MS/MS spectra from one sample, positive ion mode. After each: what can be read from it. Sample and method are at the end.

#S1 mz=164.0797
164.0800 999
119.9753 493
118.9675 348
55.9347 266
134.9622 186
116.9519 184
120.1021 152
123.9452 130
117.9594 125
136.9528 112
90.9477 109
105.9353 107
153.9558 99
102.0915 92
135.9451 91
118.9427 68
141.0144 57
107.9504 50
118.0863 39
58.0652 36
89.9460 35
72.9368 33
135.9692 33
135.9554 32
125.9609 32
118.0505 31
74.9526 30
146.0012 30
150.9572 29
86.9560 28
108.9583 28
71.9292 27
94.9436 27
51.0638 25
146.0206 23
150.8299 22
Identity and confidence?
Fragments with one fitting formula: 118.0863 C5H12NO2+, 118.0505 C4H8NO3+, 58.0652 C3H8N+. Formula: undetermined. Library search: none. Eluted at 0.8 min.

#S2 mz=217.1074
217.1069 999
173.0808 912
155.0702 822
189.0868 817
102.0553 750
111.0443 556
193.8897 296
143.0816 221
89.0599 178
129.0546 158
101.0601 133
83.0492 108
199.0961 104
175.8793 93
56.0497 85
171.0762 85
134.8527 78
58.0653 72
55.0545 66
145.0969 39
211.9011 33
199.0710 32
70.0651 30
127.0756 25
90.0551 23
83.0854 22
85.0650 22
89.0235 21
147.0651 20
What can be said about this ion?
Tentatively Lactone G (AA-DEG), O=C1CCCCC(=O)OCCOCCO1 (C10H16O5, [M+H]+). Eluted at 0.9 min.
Ranked candidates for C10H16O5 [M+H]+: Lactone G (AA-DEG), O=C1CCCCC(=O)OCCOCCO1 (0.56); none of these (0.44)
Peak assignments: 55.0545 C4H7+; 83.0492 C5H7O+; 89.0599 C4H9O2+; 101.0601 C5H9O2+; 111.0443 C6H7O2+; 129.0546 C6H9O3+ (C4H8O2 lost); 155.0702 C8H11O3+ (C2H6O2 lost); 173.0808 C8H13O4+ (C2H4O lost); 199.0961 C10H15O4+ (H2O lost); 217.1069 C10H17O5+ (precursor)

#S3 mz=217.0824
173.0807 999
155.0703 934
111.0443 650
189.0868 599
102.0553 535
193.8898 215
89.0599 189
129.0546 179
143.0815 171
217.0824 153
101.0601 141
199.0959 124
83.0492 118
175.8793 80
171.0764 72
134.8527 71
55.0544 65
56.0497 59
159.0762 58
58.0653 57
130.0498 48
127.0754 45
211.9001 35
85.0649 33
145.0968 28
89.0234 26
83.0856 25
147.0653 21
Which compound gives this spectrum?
Ion C8H13N2O5+, likely [M+H]+ of C8H12N2O5; structure open. Class: Carboxylic acids and derivatives. Eluted at 0.9 min.
Peak assignments: 55.0544 C4H7+; 56.0497 C3H6N+; 58.0653 C3H8N+; 83.0492 C5H7O+; 89.0599 C4H9O2+; 101.0601 C5H9O2+; 102.0553 C4H8NO2+; 111.0443 C6H7O2+; 127.0754 C7H11O2+ (CH2N2O3 lost); 129.0546 C6H9O3+ (C2H4N2O2 lost); 130.0498 C5H8NO3+ (C3H5NO2 lost); 143.0815 C6H11N2O2+ (C2H2O3 lost); 159.0762 C6H11N2O3+ (C2H2O2 lost); 171.0764 C7H11N2O3+ (CH2O2 lost); 189.0868 C7H13N2O4+ (CO lost); 217.0824 C8H13N2O5+ (precursor)

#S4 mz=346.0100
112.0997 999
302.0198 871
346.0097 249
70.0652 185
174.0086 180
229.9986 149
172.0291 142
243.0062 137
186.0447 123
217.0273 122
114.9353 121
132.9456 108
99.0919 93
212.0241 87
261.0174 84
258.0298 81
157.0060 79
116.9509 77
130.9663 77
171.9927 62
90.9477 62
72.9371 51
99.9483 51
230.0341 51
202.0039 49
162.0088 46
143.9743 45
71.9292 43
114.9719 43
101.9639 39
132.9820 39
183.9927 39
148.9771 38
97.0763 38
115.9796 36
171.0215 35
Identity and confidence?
Reads as iron adduct ion (FeC10H14N2O8+). Eluted at 1.0 min.

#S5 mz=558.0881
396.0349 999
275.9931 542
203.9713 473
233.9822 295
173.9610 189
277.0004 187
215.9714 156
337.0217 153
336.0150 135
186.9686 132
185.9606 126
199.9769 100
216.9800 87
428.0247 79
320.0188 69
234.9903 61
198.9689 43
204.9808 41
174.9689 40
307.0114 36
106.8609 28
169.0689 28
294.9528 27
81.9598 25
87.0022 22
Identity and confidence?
Neutral losses: C6H10O5 to 396.0349, C12H20O10 to 233.9822. Formula: undetermined. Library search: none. Eluted at 1.0 min.

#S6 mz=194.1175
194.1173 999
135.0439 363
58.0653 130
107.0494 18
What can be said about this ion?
[M]+ of C11H16NO2; a weak lead is (4-carboxyphenyl)methyl-trimethylazanium, C[N+](C)(C)Cc1ccc(C(=O)O)cc1 or something close to it. Eluted at 1.1 min.
Ranked candidates for C11H16NO2 [M]+: (4-carboxyphenyl)methyl-trimethylazanium, C[N+](C)(C)Cc1ccc(C(=O)O)cc1 (0.35); (3-carboxyphenyl)methyl-trimethylazanium, C[N+](C)(C)Cc1cccc(C(=O)O)c1 (0.06); none of these (0.59)
Peak assignments: 58.0653 C3H8N+; 107.0494 C7H7O+ (C4H9NO lost); 135.0439 C8H7O2+ (C3H9N lost); 194.1173 C11H16NO2+ (precursor)

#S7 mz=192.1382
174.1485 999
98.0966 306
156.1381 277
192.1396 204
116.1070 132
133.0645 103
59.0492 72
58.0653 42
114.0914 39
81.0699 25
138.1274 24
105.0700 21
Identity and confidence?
Composition C12H18NO+; not identified further. This scan alone may not settle the call. Eluted at 1.1 min.

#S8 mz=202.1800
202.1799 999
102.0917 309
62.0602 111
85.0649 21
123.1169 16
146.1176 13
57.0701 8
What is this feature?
[M+H]+ of C11H23NO2, probably 4-Hydroxy-1-(2-hydroxyethyl)-2,2,6,6-tetramethylpiperidine, CC1(C)CC(O)CC(C)(C)N1CCO. Class: Piperidines. Eluted at 1.1 min.
Ranked candidates for C11H23NO2 [M+H]+: 4-Hydroxy-1-(2-hydroxyethyl)-2,2,6,6-tetramethylpiperidine, CC1(C)CC(O)CC(C)(C)N1CCO (0.78); 1-(2-hydroxyethyl)-2,2,5,6-tetramethylpiperidin-4-ol, CC1C(O)CC(C)(C)N(CCO)C1C (0.04); 1-(2-hydroxyethyl)-2,2,5,5-tetramethylpiperidin-4-ol, CC1(C)CN(CCO)C(C)(C)CC1O (0.04); none of these (0.14)
Peak assignments: 62.0602 C2H8NO+; 85.0649 C5H9O+; 102.0917 C5H12NO+; 123.1169 C9H15+ (C2H9NO2 lost); 146.1176 C7H16NO2+ (C4H8 lost); 202.1799 C11H24NO2+ (precursor)

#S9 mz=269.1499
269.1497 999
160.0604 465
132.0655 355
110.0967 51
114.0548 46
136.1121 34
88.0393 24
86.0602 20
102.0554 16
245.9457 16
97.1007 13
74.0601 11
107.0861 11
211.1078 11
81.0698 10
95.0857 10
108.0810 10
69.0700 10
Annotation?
Best ion formula, uncertain: C13H21N2O4+. This ion alone may not settle the call. Eluted at 1.1 min.
Peak assignments: 86.0602 C4H8NO+; 88.0393 C3H6NO2+; 110.0967 C7H12N+; 114.0548 C5H8NO2+; 132.0655 C5H10NO3+; 136.1121 C9H14N+; 160.0604 C6H10NO4+; 269.1497 C13H21N2O4+ (precursor)

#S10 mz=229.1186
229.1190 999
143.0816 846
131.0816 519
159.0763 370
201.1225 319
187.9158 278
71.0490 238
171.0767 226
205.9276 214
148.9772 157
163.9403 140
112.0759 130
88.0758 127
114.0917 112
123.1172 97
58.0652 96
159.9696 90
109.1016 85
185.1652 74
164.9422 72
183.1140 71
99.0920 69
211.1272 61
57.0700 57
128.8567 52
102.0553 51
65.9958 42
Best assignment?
Ion C10H17N2O4+, likely [M+H]+ of C10H16N2O4; structure open. Eluted at 1.1 min.
Peak assignments: 57.0700 C4H9+; 58.0652 C3H8N+; 71.0490 C4H7O+; 88.0758 C4H10NO+; 99.0920 C5H11N2+; 102.0553 C4H8NO2+; 109.1016 C8H13+; 112.0759 C6H10NO+; 114.0917 C6H12NO+; 123.1172 C9H15+; 131.0816 C5H11N2O2+ (C5H6O2 lost); 143.0816 C6H11N2O2+ (C4H6O2 lost); 159.0763 C6H11N2O3+ (C4H6O lost); 171.0767 C7H11N2O3+ (C3H6O lost); 183.1140 C9H15N2O2+ (CH2O2 lost); 201.1225 C9H17N2O3+ (CO lost); 229.1190 C10H17N2O4+ (precursor)

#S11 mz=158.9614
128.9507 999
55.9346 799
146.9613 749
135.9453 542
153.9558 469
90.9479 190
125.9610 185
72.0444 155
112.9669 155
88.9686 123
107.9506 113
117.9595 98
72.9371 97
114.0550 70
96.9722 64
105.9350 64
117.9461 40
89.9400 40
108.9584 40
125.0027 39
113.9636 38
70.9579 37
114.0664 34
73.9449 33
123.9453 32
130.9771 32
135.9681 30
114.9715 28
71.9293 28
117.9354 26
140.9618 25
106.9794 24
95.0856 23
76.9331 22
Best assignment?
Likely inorganic or metal-containing ion. Eluted at 1.2 min.

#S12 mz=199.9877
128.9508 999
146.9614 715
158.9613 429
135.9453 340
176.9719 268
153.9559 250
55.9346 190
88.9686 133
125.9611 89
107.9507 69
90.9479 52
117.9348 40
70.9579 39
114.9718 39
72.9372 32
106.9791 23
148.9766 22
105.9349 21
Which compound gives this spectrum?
Likely inorganic or metal-containing ion. Eluted at 1.2 min.

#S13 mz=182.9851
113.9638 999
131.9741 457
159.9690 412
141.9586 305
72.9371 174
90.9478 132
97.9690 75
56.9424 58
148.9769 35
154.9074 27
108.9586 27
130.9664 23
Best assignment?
Likely inorganic or metal-containing ion. Eluted at 1.2 min.

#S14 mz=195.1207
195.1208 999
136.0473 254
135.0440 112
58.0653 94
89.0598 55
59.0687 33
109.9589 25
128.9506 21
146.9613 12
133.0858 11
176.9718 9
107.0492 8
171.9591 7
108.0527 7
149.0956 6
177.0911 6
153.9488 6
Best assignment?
Composition C11H16NO2+; not identified further. What was isolated is the M+1 isotope of that ion. Eluted at 1.2 min.

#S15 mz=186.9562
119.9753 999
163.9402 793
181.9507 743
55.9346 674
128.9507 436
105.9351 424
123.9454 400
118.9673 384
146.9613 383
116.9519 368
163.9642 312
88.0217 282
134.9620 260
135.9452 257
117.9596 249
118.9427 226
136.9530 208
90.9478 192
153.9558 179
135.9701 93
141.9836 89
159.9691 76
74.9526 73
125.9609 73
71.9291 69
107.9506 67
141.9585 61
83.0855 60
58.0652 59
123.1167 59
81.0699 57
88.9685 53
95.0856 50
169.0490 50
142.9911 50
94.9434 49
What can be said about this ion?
Likely inorganic or metal-containing ion. Eluted at 1.5 min.

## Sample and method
Study organism: Cyanobacteria
Instrument: Q Exactive
Preparation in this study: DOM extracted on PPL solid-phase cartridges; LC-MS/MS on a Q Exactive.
Study design: Non-targeted LC-MS/MS of dissolved organic matter (DOM) extracted with PPL solid phase from cyanobacteria samples.
Material: dissolved organic matter PPL extract
Extract: PPL solid phase extraction
Data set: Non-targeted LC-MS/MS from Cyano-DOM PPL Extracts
